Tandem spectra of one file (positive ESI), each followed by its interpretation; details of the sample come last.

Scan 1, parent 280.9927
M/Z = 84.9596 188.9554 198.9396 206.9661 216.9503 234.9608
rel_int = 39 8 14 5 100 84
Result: Reads as inorganic or metal-containing ion. Retention 46 s.

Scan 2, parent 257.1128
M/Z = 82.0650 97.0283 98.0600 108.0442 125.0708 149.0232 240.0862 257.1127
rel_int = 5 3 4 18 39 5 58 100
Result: Tentatively 1-(beta-Ribofuranosyl)-1,4-dihydronicotinamide, NC(=O)C1=CN(C2OC(CO)C(O)C2O)C=CC1 (C11H16N2O5, [M+H]+). Retention 96 s.
Peaks:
  82.0650 C5H8N+
  97.0283 C5H5O2+
  98.0600 C5H8NO+
  108.0442 C6H6NO+
  125.0708 C6H9N2O+
  149.0232 C8H5O3+
  240.0862 C11H14NO5+
  257.1127 precursor
Possible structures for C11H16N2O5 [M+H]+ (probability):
  0.59 1-(beta-Ribofuranosyl)-1,4-dihydronicotinamide, NC(=O)C1=CN(C2OC(CO)C(O)C2O)C=CC1
  0.03 NC(=O)C1=CN(C2(O)COC(CO)C2O)C=CC1
  0.38 other

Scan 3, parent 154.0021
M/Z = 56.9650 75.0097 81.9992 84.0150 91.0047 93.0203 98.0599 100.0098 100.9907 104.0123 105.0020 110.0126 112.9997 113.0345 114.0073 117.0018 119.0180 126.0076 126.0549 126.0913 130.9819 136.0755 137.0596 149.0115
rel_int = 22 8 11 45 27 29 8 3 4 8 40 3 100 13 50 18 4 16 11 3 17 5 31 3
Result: Losses from the precursor: CO to 126.0076. Retention 69 s.

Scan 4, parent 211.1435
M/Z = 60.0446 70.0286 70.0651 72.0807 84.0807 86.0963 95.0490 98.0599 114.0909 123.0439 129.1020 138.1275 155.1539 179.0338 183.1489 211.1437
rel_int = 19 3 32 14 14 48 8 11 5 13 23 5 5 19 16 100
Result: C11H19N2O2+; most likely C11H18N2O2 as [M+H]+. No structure assigned. Likely class: Carboxylic acids and derivatives. Retention 96 s.
Peaks:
  60.0446 C2H6NO+
  70.0286 C3H4NO+
  70.0651 C4H8N+
  72.0807 C4H10N+
  84.0807 C5H10N+
  86.0963 C5H12N+
  95.0490 C6H7O+
  98.0599 C5H8NO+
  114.0909 C6H12NO+
  123.0439 C7H7O2+
  129.1020 C6H13N2O+
  138.1275 C9H16N+
  155.1539 C9H19N2+
  183.1489 C10H19N2O+
  211.1437 precursor
Possible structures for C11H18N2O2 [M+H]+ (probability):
  0.48 Cyclo(proline-leucine), CC(C)CC1NC(=O)C2CCCN2C1=O
  0.52 other

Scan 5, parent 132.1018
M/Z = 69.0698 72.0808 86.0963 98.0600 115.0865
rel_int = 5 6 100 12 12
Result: [M+H]+ of C6H13NO2; a weak lead is Leucine, CC(C)CC(N)C(=O)O or something close to it. Likely class: Carboxylic acids and derivatives. Retention 55 s.
Peaks:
  69.0698 C5H9+
  72.0808 C4H10N+
  86.0963 C5H12N+
  98.0600 C5H8NO+
Possible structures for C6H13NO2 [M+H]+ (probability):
  0.54 Leucine, CC(C)CC(N)C(=O)O
  0.09 Isoleucine, CCC(C)C(N)C(=O)O
  0.37 other

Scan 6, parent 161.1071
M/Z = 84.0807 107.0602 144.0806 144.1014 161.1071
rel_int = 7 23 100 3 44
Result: [M+H]+ of C10H12N2, probably Anatabine, C1=CCC(c2cccnc2)NC1. Retention 66 s.
Peaks:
  84.0807 C5H10N+
  107.0602 C6H7N2+
  144.0806 C10H10N+
  161.1071 precursor
Possible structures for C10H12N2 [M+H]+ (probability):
  0.89 Anatabine, C1=CCC(c2cccnc2)NC1
  0.11 other

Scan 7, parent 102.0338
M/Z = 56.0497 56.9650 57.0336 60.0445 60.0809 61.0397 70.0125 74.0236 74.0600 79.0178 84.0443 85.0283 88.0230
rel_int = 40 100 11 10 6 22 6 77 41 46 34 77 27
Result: Unassigned. Retention 70 s.

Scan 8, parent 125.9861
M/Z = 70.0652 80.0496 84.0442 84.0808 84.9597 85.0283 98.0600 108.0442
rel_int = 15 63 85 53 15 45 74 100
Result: Unknown. Retention 74 s.

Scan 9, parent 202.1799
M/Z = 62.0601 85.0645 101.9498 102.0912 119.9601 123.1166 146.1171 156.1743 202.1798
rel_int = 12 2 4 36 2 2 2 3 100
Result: [M+H]+ of C11H23NO2; a weak lead is 4-Hydroxy-1-(2-hydroxyethyl)-2,2,6,6-tetramethylpiperidine, CC1(C)CC(O)CC(C)(C)N1CCO or something close to it. Retention 60 s.
Peaks:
  62.0601 C2H8NO+
  85.0645 C5H9O+
  102.0912 C5H12NO+
  123.1166 C9H15+
  146.1171 C7H16NO2+
  156.1743 C10H22N+
  202.1798 precursor
Possible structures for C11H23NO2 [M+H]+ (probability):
  0.48 4-Hydroxy-1-(2-hydroxyethyl)-2,2,6,6-tetramethylpiperidine, CC1(C)CC(O)CC(C)(C)N1CCO
  0.12 1-(2-hydroxyethyl)-2,2,5,5-tetramethylpiperidin-4-ol, CC1(C)CN(CCO)C(C)(C)CC1O
  0.07 1-hydroxy-2,2,6-trimethyl-6-propylpiperidin-4-ol, CCCC1(C)CC(O)CC(C)(C)N1O
  0.04 1-(2-hydroxyethyl)-2,2,5,6-tetramethylpiperidin-4-ol, CC1C(O)CC(C)(C)N(CCO)C1C
  0.29 other

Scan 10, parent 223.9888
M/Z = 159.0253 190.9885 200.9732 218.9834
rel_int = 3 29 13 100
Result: Reads as metal adduct ion. Retention 47 s.

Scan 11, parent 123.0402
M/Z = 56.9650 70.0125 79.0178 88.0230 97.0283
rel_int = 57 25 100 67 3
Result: Reads as magnesium adduct ion (MgC4H7N2O+). Retention 50 s.

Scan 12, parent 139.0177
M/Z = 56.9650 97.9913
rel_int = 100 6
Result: Reads as calcium adduct ion (CaC4H7N2O+). A better scan would help confirm this. Retention 14 s.

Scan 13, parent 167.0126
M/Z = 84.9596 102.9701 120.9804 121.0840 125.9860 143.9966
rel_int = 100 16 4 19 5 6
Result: Reads as inorganic or metal-containing ion. A better scan would help confirm this. Retention 94 s.

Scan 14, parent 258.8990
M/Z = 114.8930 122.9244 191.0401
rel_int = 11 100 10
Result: Reads as inorganic or metal-containing ion. Retention 51 s.

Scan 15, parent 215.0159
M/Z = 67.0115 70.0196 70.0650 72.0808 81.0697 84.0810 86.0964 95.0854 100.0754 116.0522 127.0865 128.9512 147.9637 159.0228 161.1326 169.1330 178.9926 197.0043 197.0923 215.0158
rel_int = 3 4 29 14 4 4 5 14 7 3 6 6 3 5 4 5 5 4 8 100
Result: Losses from the precursor: H2O to 197.0043. Retention 69 s.

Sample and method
Organism or sample type: Nicotiana benthamiana
Instrument: Q Exactive
Genotype: transient expression of CYP719A26
Study: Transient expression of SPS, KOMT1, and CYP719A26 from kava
Tags: PmCYP719A26, kava
Repository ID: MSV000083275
